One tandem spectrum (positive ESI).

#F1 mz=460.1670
70.0658 | 13% C4H8N+
72.0815 | 9% C4H10N+
84.0813 | 5% C5H10N+
86.0970 | 15% C5H12N+
96.0561 | 4% C4H6N3+
166.0724 | 100%
167.0563 | 9%
192.0516 | 22%
Assignment: Tentative composition C17H26N5O10+. Likely class: Purine nucleosides. Estimated probability 0.83. Observed at 442 s.

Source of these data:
Organism: Streptomyces clavuligerus
Instrument: Q Exactive
Genotype: nocE overexpression
Extract: methanol
Dataset: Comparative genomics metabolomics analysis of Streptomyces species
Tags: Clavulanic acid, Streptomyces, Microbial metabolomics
